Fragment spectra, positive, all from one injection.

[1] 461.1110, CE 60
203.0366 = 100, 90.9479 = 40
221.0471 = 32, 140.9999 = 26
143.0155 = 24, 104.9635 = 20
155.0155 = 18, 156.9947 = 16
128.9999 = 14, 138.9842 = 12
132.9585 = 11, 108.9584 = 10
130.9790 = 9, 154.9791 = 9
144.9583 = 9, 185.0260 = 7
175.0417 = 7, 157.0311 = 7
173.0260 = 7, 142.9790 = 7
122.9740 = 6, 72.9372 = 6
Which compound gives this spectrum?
Reads as iron adduct ion (FeC18H29O10+). (p = 0.62).

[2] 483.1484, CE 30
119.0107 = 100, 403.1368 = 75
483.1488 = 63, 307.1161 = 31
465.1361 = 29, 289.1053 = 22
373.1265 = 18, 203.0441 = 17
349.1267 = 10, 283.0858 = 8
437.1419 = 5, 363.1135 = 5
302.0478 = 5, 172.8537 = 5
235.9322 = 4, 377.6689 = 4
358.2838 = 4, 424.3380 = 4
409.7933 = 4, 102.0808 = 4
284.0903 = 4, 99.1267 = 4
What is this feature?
Composition C20H28NaO12+; not identified further. This scan alone may not settle the call. (p = 0.95).
Annotated peaks: m/z 119.0107 C5H4NaO2+; m/z 289.1053 C14H18NaO5+; m/z 307.1161 C14H20NaO6+; m/z 349.1267 C16H22NaO7+; m/z 373.1265 C18H22NaO7+; m/z 403.1368 C19H24NaO8+ (loss of CH4O4); m/z 437.1419 C19H26NaO10+ (loss of CH2O2); m/z 465.1361 C20H26NaO11+ (loss of H2O); m/z 483.1488 precursor

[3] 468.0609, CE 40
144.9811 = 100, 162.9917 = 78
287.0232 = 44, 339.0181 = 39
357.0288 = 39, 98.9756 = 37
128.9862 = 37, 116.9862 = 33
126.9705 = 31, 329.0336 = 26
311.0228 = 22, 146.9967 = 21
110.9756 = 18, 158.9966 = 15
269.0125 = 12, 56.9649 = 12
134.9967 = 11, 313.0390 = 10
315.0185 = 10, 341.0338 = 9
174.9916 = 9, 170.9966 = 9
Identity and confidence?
Precursor loses C5H7NO3 to 339.0181. No confident formula. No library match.

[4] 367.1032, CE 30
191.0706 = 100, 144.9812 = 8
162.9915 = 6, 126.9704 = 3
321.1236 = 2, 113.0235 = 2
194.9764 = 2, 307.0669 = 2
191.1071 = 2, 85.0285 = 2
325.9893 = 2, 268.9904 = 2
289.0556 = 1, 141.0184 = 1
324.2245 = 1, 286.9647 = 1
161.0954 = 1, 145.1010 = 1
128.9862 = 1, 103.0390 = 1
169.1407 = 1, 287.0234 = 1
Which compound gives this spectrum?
Likely formula C17H18O9 ([M+H]+, ion C17H19O9+). (p = 0.86).
Annotated peaks: m/z 191.0706 C11H11O3+

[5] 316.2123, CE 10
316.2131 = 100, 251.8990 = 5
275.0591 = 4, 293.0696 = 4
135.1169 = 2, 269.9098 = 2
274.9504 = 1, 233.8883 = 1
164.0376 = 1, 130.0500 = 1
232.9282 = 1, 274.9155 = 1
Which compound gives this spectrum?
Composition C16H30NO5+; not identified further. This scan alone may not settle the call.

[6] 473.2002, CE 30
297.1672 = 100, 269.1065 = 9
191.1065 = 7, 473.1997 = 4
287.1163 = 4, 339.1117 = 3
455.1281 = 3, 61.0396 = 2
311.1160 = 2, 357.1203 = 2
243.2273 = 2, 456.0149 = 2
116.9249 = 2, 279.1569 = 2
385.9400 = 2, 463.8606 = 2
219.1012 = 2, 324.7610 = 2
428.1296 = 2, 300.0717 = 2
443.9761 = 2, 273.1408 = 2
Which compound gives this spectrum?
Composition C20H34NaO11+; not identified further. This scan alone may not settle the call. (p = 0.92).
Annotated peaks: m/z 191.1065 C12H15O2+; m/z 297.1672 C14H26NaO5+; m/z 473.1997 precursor

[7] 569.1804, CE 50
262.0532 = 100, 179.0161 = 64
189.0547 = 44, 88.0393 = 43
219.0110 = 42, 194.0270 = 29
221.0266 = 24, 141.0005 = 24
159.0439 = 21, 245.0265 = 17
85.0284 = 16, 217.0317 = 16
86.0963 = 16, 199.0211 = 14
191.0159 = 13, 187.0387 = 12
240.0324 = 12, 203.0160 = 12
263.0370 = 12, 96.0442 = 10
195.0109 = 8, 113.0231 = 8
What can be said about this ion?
By mass alone: 113.0231 C5H5O3+, 96.0442 C5H6NO+, 88.0393 C3H6NO2+, 86.0963 C5H12N+, 85.0284 C4H5O2+. Commonly read as 86.0963 (leucine or isoleucine immonium), though other structures fit. Tentative formulas, best first: C25H33N2O11S+ (score 0.45, explains 100%). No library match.

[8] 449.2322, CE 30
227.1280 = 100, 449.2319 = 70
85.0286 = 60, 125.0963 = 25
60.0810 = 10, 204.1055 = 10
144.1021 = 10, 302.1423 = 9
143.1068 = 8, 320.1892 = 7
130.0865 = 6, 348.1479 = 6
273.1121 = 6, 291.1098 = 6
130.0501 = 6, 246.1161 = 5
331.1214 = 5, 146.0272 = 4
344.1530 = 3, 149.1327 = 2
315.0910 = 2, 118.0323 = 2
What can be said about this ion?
Likely formula C20H36N2O7S ([M+H]+, ion C20H37N2O7S+). (p = 0.81).
Annotated peaks: m/z 60.0810 C3H10N+; m/z 85.0286 C4H5O2+; m/z 125.0963 C8H13O+; m/z 130.0501 C5H8NO3+; m/z 130.0865 C6H12NO2+; m/z 143.1068 C8H15O2+; m/z 144.1021 C7H14NO2+; m/z 204.1055 C9H18NO2S+; m/z 227.1280 C12H19O4+; m/z 246.1161 C11H20NO3S+; m/z 273.1121 C8H21N2O6S+; m/z 302.1423 C14H24NO4S+; m/z 320.1892 C15H30NO4S+; m/z 331.1214 C15H23O6S+; m/z 348.1479 C15H26NO6S+; m/z 449.2319 precursor
Possible structures for C20H36N2O7S [M+H]+ (probability): CCCCCC(CC(=O)OC(CC(=O)[O-])C[N+](C)(C)C)SCC(NC(C)=O)C(=O)O (in silico): 11%; something else: 89%

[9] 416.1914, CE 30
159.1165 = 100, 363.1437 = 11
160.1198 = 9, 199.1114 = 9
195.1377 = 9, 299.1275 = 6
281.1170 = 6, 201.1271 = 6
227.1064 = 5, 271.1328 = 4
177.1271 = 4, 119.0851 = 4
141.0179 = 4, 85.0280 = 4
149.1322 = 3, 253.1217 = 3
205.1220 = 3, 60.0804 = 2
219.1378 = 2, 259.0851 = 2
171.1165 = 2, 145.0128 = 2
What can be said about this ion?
Likely formula C19H26O9 ([M+NH4]+, ion C19H30NO9+). This scan alone may not settle the call. (p = 0.90).
Annotated peaks: m/z 159.1165 C12H15+; m/z 195.1377 C12H19O2+; m/z 199.1114 C14H15O+; m/z 201.1271 C14H17O+; m/z 227.1064 C15H15O2+; m/z 281.1170 C18H17O3+; m/z 299.1275 C18H19O4+; m/z 363.1437 C19H23O7+ (loss of 2 H2O + NH3)

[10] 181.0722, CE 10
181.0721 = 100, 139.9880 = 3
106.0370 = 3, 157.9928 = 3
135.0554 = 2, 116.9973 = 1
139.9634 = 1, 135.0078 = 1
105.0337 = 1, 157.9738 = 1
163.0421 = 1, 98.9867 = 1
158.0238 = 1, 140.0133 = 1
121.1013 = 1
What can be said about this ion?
Composition C7H9N4O2+; not identified further. This scan alone may not settle the call.

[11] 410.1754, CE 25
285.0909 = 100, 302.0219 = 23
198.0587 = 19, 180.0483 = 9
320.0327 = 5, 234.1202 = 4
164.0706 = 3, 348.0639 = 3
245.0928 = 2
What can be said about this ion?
Tentative formulas, best first: C19H28N3O5S+ (score 0.13, explains 66%). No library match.

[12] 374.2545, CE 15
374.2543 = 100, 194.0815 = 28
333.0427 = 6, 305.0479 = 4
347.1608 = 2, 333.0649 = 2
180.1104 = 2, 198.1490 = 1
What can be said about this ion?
Tentative composition C19H36NO6+. Another ion of the same compound would help confirm this. (p = 0.86).
Annotated peaks: m/z 194.0815 C10H12NO3+; m/z 374.2543 precursor

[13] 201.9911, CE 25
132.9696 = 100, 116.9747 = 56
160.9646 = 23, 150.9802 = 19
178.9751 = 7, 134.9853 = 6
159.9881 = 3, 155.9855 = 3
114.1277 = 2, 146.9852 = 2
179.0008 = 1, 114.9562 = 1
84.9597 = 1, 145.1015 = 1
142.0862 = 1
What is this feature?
Likely inorganic or metal-containing ion. (p = 0.80).

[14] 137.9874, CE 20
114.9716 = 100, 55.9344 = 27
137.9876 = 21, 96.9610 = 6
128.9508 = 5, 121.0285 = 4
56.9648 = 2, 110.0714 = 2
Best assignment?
Likely inorganic or metal-containing ion. (p = 0.80).

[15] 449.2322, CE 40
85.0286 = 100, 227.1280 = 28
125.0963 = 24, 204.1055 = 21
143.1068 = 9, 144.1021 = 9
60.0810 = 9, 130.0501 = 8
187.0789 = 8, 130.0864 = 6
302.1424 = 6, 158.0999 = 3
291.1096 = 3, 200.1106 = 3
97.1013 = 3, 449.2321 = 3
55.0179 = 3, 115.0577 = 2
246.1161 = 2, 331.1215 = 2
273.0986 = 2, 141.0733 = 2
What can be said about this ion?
Likely formula C20H36N2O7S ([M+H]+, ion C20H37N2O7S+). (p = 0.81).
Annotated peaks: m/z 60.0810 C3H10N+; m/z 85.0286 C4H5O2+; m/z 125.0963 C8H13O+; m/z 130.0501 C5H8NO3+; m/z 130.0864 C6H12NO2+; m/z 143.1068 C8H15O2+; m/z 144.1021 C7H14NO2+; m/z 187.0789 C9H15O2S+; m/z 204.1055 C9H18NO2S+; m/z 227.1280 C12H19O4+; m/z 302.1424 C14H24NO4S+; m/z 449.2321 precursor
Possible structures for C20H36N2O7S [M+H]+ (probability): CCCCCC(CC(=O)OC(CC(=O)[O-])C[N+](C)(C)C)SCC(NC(C)=O)C(=O)O (in silico): 11%; something else: 89%

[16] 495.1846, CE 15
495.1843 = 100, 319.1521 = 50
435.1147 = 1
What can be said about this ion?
Tentative composition C22H32NaO11+. (p = 0.85).
Annotated peaks: m/z 319.1521 C16H24NaO5+; m/z 495.1843 precursor

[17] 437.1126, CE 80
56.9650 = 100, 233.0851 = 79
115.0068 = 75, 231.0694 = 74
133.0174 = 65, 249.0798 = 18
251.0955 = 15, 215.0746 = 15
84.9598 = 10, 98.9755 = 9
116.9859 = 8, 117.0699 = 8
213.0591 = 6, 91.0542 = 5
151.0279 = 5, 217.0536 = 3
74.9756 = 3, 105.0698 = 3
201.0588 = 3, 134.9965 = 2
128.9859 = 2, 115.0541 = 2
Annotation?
By mass alone: 117.0699 C9H9+, 91.0542 C7H7+. No confident formula. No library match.

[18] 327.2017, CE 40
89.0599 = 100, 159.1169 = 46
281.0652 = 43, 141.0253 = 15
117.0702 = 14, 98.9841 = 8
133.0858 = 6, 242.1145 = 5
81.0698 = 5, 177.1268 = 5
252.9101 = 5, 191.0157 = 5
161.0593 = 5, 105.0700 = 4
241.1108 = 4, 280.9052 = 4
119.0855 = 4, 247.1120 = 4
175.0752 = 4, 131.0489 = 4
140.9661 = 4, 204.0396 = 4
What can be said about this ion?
Tentatively heptaethylene glycol, OCCOCCOCCOCCOCCOCCOCCO (C14H30O8, [M+H]+). Likely class: Organooxygen compounds. (p = 0.62).
Annotated peaks: m/z 81.0698 C6H9+; m/z 89.0599 C4H9O2+; m/z 105.0700 C8H9+; m/z 117.0702 C9H9+; m/z 119.0855 C9H11+; m/z 131.0489 C9H7O+; m/z 133.0858 C6H13O3+; m/z 159.1169 C12H15+; m/z 161.0593 C10H9O2+; m/z 175.0752 C11H11O2+; m/z 177.1268 C12H17O+
Possible structures for C14H30O8 [M+H]+ (probability): heptaethylene glycol, OCCOCCOCCOCCOCCOCCOCCO: 62%; something else: 38%

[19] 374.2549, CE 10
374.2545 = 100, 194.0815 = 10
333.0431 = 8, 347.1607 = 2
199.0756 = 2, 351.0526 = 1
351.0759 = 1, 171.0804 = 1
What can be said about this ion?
Tentative composition C19H36NO6+. Another ion of the same compound would help confirm this.

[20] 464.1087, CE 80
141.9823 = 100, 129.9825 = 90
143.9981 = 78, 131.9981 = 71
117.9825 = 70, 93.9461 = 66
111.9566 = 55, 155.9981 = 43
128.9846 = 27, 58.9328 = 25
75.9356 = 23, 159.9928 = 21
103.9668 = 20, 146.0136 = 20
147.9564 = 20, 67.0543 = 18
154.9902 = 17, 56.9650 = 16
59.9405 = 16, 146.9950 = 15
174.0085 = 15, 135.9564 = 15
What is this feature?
By mass alone: 67.0543 C5H7+. No confident formula. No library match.

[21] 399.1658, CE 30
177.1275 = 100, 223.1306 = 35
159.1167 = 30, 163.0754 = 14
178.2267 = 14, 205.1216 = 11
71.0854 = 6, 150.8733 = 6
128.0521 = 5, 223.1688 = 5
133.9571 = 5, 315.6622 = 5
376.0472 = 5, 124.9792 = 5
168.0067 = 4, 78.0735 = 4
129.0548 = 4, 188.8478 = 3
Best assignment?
Likely formula C19H26O9 ([M+H]+, ion C19H27O9+). This scan alone may not settle the call. (p = 0.92).
Annotated peaks: m/z 71.0854 C5H11+; m/z 159.1167 C12H15+; m/z 163.0754 C10H11O2+; m/z 177.1275 C12H17O+; m/z 223.1688 C14H23O2+

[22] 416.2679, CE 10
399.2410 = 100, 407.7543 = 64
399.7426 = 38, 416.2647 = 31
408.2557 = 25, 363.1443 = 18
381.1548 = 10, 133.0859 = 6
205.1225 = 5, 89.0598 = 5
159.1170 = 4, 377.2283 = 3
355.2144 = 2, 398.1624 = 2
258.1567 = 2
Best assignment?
Precursor loses NH3 to 399.2410. By mass alone: 133.0859 C6H13O3+. No confident formula. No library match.

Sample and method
Species named by the depositors: Homo sapiens
Dataset: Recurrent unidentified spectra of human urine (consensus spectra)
